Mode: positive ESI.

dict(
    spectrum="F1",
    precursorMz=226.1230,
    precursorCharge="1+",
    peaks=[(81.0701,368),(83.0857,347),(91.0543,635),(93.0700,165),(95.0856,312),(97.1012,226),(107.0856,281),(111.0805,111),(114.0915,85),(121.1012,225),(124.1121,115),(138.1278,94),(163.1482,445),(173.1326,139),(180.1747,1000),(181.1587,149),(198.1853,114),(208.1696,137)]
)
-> Ion formula C15H16NO+; adduct and structure open. Confidence 0.91. Eluted at 544 s.
Fragment ions: 81.0701 C6H9+; 83.0857 C6H11+; 91.0543 C7H7+; 93.0700 C7H9+; 95.0856 C7H11+; 107.0856 C8H11+; 111.0805 C7H11O+; 121.1012 C9H13+

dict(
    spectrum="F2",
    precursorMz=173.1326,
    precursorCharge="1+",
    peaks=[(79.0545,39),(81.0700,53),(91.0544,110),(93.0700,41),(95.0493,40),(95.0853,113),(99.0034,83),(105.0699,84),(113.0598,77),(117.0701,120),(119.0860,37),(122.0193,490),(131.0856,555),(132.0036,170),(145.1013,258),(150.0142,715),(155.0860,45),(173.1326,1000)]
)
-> Ion formula C13H17+; adduct and structure open. Eluted at 548 s.

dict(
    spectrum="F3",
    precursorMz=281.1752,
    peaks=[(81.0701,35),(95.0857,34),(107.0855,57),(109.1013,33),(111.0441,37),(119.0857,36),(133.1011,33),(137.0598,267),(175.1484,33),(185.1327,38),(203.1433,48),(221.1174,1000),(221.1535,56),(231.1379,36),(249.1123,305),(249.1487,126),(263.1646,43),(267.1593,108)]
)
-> Best ion formula, uncertain: C16H25O4+. This scan alone may not settle the call. Confidence 0.65. Eluted at 557 s.
Fragment ions: 107.0855 C8H11+; 137.0598 C8H9O2+; 203.1433 C14H19O+; 221.1174 C13H17O3+; 221.1535 C14H21O2+; 249.1487 C15H21O3+; 263.1646 C16H23O3+; 267.1593 C15H23O4+

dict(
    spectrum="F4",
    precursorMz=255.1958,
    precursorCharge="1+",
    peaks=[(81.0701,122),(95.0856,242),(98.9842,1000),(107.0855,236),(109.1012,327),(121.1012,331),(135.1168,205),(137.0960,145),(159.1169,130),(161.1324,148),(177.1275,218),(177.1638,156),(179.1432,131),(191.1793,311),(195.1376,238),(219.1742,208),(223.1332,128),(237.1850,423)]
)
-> Ion C15H27O3+, likely [M+H]+ of C15H26O3; structure open. Confidence 0.83. Eluted at 559 s.
Fragment ions: 81.0701 C6H9+; 95.0856 C7H11+; 107.0855 C8H11+; 109.1012 C8H13+; 121.1012 C9H13+; 135.1168 C10H15+; 137.0960 C9H13O+; 159.1169 C12H15+; 161.1324 C12H17+; 177.1275 C12H17O+; 177.1638 C13H21+; 179.1432 C12H19O+; 191.1793 C14H23+; 195.1376 C12H19O2+; 219.1742 C15H23O+; 237.1850 C15H25O2+

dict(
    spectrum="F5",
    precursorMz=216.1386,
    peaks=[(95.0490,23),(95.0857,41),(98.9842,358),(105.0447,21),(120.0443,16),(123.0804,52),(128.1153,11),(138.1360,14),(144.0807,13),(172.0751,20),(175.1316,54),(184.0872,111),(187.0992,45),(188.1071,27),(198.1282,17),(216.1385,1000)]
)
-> Best ion formula, uncertain: C14H18NO+. The call may need more than this one scan. Eluted at 560 s.

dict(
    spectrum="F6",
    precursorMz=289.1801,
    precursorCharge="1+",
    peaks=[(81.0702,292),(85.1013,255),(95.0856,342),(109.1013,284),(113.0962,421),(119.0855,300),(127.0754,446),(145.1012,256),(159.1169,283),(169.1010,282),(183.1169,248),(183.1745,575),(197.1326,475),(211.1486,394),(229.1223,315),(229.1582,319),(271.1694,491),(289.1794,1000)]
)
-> Ion formula C18H25O3+; adduct and structure open. Confidence 1.00. Eluted at 567 s.
Fragment ions: 81.0702 C6H9+; 85.1013 C6H13+; 95.0856 C7H11+; 109.1013 C8H13+; 113.0962 C7H13O+; 119.0855 C9H11+; 127.0754 C7H11O2+; 145.1012 C11H13+; 159.1169 C12H15+; 169.1010 C13H13+; 183.1169 C14H15+; 197.1326 C15H17+; 211.1486 C16H19+; 229.1223 C15H17O2+; 229.1582 C16H21O+; 271.1694 C18H23O2+; 289.1794 C18H25O3+ (precursor)

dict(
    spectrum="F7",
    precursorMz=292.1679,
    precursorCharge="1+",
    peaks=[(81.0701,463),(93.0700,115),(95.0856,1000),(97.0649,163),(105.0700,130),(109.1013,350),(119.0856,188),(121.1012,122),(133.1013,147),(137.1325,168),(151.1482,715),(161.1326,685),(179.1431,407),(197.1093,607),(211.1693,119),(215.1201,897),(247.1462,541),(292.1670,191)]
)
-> Precursor loses CH3NO to 247.1462, C2H8NO4P to 151.1482. Low-mass fragments fit 161.1326 C12H17+, 151.1482 C11H19+, 137.1325 C10H17+, 133.1013 C10H13+, 121.1012 C9H13+, 119.0856 C9H11+, 109.1013 C8H13+, 105.0700 C8H9+, 97.0649 C6H9O+, 95.0856 C7H11+, 93.0700 C7H9+, 81.0701 C6H9+. No formula scored well. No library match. Eluted at 571 s.

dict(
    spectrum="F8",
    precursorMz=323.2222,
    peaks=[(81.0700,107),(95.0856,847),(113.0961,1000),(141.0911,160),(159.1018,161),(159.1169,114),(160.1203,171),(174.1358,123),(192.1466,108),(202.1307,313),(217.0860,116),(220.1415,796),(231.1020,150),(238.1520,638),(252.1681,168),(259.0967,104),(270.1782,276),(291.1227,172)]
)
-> Best ion formula, uncertain: C19H31O4+. Some main peaks are unassigned, so the spectrum may be mixed. Eluted at 573 s.

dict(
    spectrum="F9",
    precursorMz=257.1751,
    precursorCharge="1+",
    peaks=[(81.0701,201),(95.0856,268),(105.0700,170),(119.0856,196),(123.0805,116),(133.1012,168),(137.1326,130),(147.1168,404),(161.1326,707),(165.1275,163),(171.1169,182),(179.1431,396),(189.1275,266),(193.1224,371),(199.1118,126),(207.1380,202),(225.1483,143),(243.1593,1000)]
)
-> A weak lead: FA 13:2;O2 methyl ester, C14H24O4, [M+H]+. Confidence 0.55. Eluted at 578 s.
Fragment ions: 81.0701 C6H9+; 95.0856 C7H11+; 105.0700 C8H9+; 119.0856 C9H11+; 123.0805 C8H11O+; 133.1012 C10H13+; 137.1326 C10H17+; 147.1168 C11H15+; 161.1326 C12H17+; 165.1275 C11H17O+; 171.1169 C13H15+; 179.1431 C12H19O+; 189.1275 C13H17O+; 193.1224 C12H17O2+; 207.1380 C13H19O2+; 225.1483 C13H21O3+; 243.1593 C13H23O4+

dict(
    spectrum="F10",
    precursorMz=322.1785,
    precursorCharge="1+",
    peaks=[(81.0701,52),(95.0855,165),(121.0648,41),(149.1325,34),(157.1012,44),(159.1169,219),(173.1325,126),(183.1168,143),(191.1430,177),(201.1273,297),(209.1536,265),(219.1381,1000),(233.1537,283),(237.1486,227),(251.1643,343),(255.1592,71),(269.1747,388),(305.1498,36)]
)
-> Low-mass fragments fit 173.1325 C13H17+, 159.1169 C12H15+, 95.0855 C7H11+, 81.0701 C6H9+. No formula scored well. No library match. Eluted at 580 s.

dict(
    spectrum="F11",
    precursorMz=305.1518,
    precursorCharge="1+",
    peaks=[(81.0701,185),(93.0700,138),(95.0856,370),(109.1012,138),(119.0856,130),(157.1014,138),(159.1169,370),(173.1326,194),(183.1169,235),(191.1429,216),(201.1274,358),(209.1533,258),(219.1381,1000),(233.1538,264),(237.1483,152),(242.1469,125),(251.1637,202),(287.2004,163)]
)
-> Low-mass fragments fit 173.1326 C13H17+, 159.1169 C12H15+, 157.1014 C12H13+, 119.0856 C9H11+, 109.1012 C8H13+, 95.0856 C7H11+, 93.0700 C7H9+, 81.0701 C6H9+. No formula scored well. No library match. Eluted at 581 s.

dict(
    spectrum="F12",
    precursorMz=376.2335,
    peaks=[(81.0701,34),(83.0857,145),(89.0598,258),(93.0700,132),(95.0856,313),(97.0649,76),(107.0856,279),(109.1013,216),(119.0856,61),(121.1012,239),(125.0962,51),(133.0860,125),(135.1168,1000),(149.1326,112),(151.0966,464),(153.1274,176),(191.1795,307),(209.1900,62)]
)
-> Ion C18H34NO7+, likely [M+NH4]+ of C18H30O7; structure open. Confidence 0.84. Eluted at 582 s.
Fragment ions: 83.0857 C6H11+; 89.0598 C4H9O2+; 93.0700 C7H9+; 95.0856 C7H11+; 97.0649 C6H9O+; 107.0856 C8H11+; 109.1013 C8H13+; 119.0856 C9H11+; 121.1012 C9H13+; 125.0962 C8H13O+; 133.0860 C6H13O3+; 135.1168 C10H15+; 149.1326 C11H17+; 151.0966 C6H15O4+; 153.1274 C10H17O+; 191.1795 C14H23+; 209.1900 C14H25O+

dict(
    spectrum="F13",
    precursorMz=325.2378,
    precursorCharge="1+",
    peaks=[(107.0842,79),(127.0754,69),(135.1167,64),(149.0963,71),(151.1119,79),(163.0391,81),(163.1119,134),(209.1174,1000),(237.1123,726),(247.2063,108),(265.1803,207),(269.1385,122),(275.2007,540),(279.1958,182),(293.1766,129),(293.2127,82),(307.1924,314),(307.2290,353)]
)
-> Ion C19H33O4+, likely [M+H]+ of C19H32O4; structure open. Confidence 0.85. Eluted at 585 s.
Fragment ions: 127.0754 C7H11O2+; 135.1167 C10H15+; 149.0963 C10H13O+; 151.1119 C10H15O+; 163.1119 C11H15O+; 209.1174 C12H17O3+; 247.2063 C17H27O+; 265.1803 C16H25O3+; 275.2007 C18H27O2+; 279.1958 C17H27O3+

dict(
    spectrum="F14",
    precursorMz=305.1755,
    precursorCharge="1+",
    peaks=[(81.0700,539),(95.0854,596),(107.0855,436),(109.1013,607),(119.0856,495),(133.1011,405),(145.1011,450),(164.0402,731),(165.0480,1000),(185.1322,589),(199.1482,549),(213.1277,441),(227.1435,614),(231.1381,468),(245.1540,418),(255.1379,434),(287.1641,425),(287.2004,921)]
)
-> Precursor loses H2O to 287.1641, C2H4O2 to 245.1540. Low-mass fragments fit 145.1011 C11H13+, 133.1011 C10H13+, 119.0856 C9H11+, 109.1013 C8H13+, 107.0855 C8H11+, 95.0854 C7H11+, 81.0700 C6H9+. No formula scored well. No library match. Eluted at 589 s.

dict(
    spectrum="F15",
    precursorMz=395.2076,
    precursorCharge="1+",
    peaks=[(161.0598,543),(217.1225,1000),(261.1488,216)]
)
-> Best ion formula, uncertain: C21H31O7+. Another ion of the same compound would help confirm this. Confidence 0.75. Eluted at 592 s.
Fragment ions: 161.0598 C10H9O2+; 217.1225 C14H17O2+; 261.1488 C16H21O3+

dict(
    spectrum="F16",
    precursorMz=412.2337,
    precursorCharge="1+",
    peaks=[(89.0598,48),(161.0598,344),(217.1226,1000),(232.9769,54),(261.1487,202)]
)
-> Ion C21H34NO7+, likely [M+NH4]+ of C21H30O7; structure open. Confidence 0.83. Eluted at 593 s.
Fragment ions: 89.0598 C4H9O2+; 161.0598 C10H9O2+; 217.1226 C14H17O2+; 261.1487 C16H21O3+

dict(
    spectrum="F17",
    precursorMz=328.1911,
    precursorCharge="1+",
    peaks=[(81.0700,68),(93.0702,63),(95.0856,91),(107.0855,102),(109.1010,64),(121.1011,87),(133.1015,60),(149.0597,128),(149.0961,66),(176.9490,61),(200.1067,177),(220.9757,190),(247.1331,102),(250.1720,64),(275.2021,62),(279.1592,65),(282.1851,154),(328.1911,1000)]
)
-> Best ion formula, uncertain: C20H26NO3+. Confidence 0.79. Eluted at 596 s.
Fragment ions: 81.0700 C6H9+; 93.0702 C7H9+; 95.0856 C7H11+; 107.0855 C8H11+; 109.1010 C8H13+; 121.1011 C9H13+; 133.1015 C10H13+; 149.0597 C9H9O2+; 149.0961 C10H13O+; 200.1067 C13H14NO+; 247.1331 C15H19O3+; 250.1720 C19H22+•; 282.1851 C19H24NO+; 328.1911 C20H26NO3+ (precursor)

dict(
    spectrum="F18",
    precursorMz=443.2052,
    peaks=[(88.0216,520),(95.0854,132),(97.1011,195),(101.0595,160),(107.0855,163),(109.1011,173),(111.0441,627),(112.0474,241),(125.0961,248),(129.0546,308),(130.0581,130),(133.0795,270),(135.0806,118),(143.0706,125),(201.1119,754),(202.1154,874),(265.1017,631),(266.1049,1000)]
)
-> Low-mass fragments fit 143.0706 C7H11O3+, 135.0806 C9H11O+, 129.0546 C6H9O3+, 125.0961 C8H13O+, 111.0441 C6H7O2+, 109.1011 C8H13+, 107.0855 C8H11+, 101.0595 C5H9O2+, 97.1011 C7H13+, 95.0854 C7H11+. No formula scored well. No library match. Eluted at 601 s.

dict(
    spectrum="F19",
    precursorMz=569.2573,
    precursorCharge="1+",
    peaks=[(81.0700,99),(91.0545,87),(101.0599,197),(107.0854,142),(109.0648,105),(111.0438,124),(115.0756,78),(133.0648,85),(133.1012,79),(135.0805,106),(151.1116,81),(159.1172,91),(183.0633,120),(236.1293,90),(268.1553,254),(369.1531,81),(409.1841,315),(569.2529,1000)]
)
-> Low-mass fragments fit 159.1172 C12H15+, 151.1116 C10H15O+, 135.0805 C9H11O+, 133.1012 C10H13+, 115.0756 C6H11O2+, 111.0438 C6H7O2+, 109.0648 C7H9O+, 107.0854 C8H11+, 101.0599 C5H9O2+, 91.0545 C7H7+, 81.0700 C6H9+. Possible markers: 91.0545 (benzyl or tropylium). No formula scored well. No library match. Eluted at 604 s.

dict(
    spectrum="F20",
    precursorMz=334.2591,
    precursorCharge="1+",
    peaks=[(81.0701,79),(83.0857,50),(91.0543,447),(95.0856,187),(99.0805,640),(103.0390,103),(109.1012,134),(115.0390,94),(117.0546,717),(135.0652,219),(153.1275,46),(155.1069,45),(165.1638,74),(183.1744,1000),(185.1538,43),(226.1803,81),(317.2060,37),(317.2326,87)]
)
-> Best ion formula, uncertain: C17H36NO5+. Eluted at 610 s.
Fragment ions: 81.0701 C6H9+; 83.0857 C6H11+; 91.0543 C7H7+; 95.0856 C7H11+; 99.0805 C6H11O+; 103.0390 C4H7O3+; 109.1012 C8H13+; 115.0390 C5H7O3+; 117.0546 C5H9O3+; 135.0652 C5H11O4+; 153.1275 C10H17O+; 155.1069 C9H15O2+; 165.1638 C12H21+; 183.1744 C12H23O+; 185.1538 C11H21O2+; 317.2326 C17H33O5+

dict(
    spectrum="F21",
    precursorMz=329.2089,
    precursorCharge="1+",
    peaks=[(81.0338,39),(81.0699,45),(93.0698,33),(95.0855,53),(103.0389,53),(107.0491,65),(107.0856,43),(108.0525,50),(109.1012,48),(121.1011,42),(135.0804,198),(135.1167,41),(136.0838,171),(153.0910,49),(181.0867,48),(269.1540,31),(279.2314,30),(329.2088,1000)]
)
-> Best ion formula, uncertain: C19H30NaO3+. Confidence 0.66. Eluted at 612 s.
Structure candidates for C19H30O3 [M+Na]+, most likely first: 0.24 Oxandrolone, CC12COC(=O)CC1CCC1C2CCC2(C)C1CCC2(C)O; 0.76 something else
Fragment ions: 81.0338 C5H5O+; 81.0699 C6H9+; 93.0698 C7H9+; 95.0855 C7H11+; 103.0389 C4H7O3+; 107.0491 C7H7O+; 107.0856 C8H11+; 109.1012 C8H13+; 121.1011 C9H13+; 135.0804 C9H11O+; 135.1167 C10H15+; 153.0910 C9H13O2+; 181.0867 C10H13O3+; 329.2088 C19H30NaO3+ (precursor)

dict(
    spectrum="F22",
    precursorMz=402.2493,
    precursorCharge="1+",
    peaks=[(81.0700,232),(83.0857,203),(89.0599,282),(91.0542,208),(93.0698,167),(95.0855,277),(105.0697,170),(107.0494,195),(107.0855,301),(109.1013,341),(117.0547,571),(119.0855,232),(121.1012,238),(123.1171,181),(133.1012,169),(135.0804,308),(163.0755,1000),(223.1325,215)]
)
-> Ranked ion formulas (unconfirmed): C20H36NO7+ (score 0.89, explains 96%). If C20H36NO7+: fragments: 223.1325 C13H19O3+, 163.0755 C10H11O2+, 135.0804 C9H11O+, 133.1012 C10H13+, 123.1171 C9H15+, 121.1012 C9H13+, 119.0855 C9H11+, 117.0547 C5H9O3+, 109.1013 C8H13+, 107.0855 C8H11+, 107.0494 C7H7O+, 105.0697 C8H9+, 95.0855 C7H11+, 93.0698 C7H9+, 91.0542 C7H7+, 89.0599 C4H9O2+, 83.0857 C6H11+, 81.0700 C6H9+. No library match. Eluted at 618 s.

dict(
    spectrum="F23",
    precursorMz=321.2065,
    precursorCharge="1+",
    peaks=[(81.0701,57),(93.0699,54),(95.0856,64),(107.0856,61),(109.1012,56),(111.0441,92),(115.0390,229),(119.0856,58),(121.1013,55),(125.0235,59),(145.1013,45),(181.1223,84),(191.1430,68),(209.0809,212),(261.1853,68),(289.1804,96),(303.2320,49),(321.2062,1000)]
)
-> A weak lead: FA 18:5;O2 methyl ester, C19H28O4, [M+H]+. Confidence 0.54. Eluted at 620 s.
Fragment ions: 81.0701 C6H9+; 93.0699 C7H9+; 95.0856 C7H11+; 107.0856 C8H11+; 109.1012 C8H13+; 111.0441 C6H7O2+; 115.0390 C5H7O3+; 119.0856 C9H11+; 121.1013 C9H13+; 125.0235 C6H5O3+; 145.1013 C11H13+; 181.1223 C11H17O2+; 191.1430 C13H19O+; 209.0809 C11H13O4+; 261.1853 C17H25O2+; 289.1804 C18H25O3+; 321.2062 C19H29O4+ (precursor)

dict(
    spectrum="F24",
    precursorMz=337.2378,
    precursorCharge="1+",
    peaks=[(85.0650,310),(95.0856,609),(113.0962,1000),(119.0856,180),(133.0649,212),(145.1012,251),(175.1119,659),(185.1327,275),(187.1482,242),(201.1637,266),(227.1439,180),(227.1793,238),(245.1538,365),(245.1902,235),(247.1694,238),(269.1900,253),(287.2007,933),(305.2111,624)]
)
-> Ion C20H33O4+, likely [M+H]+ of C20H32O4; structure open. Confidence 0.78. Eluted at 621 s.
Fragment ions: 85.0650 C5H9O+; 95.0856 C7H11+; 113.0962 C7H13O+; 119.0856 C9H11+; 133.0649 C9H9O+; 145.1012 C11H13+; 175.1119 C12H15O+; 185.1327 C14H17+; 187.1482 C14H19+; 201.1637 C15H21+; 227.1793 C17H23+; 245.1902 C17H25O+; 247.1694 C16H23O2+; 269.1900 C19H25O+; 287.2007 C19H27O2+; 305.2111 C19H29O3+

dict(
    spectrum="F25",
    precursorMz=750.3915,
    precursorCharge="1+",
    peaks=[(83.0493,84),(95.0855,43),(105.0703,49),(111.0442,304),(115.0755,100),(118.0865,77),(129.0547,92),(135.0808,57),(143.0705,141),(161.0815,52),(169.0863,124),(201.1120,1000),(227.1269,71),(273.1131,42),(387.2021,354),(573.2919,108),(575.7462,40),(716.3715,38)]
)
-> Ion C35H60NO16+, likely [M+NH4]+ of C35H56O16; structure open. Class: Carboxylic acids and derivatives. Confidence 0.87. Eluted at 621 s.
Fragment ions: 83.0493 C5H7O+; 95.0855 C7H11+; 105.0703 C8H9+; 111.0442 C6H7O2+; 115.0755 C6H11O2+; 129.0547 C6H9O3+; 135.0808 C9H11O+; 143.0705 C7H11O3+; 161.0815 C7H13O4+; 169.0863 C9H13O3+; 201.1120 C10H17O4+; 227.1269 C12H19O4+; 273.1131 C16H17O4+; 387.2021 C19H31O8+; 573.2919 C28H45O12+

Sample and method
Source given for the study: environmental samples
Mass spectrometer: Q Exactive
Preparation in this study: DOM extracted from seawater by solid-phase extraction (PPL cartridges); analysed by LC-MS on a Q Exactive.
Extract: solid-phase extraction (PPL)
Setting: coral reef
Material: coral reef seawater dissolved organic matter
Method: Q Exactive LC-MS
Title: DOM - Curacao Coral Reef
MassIVE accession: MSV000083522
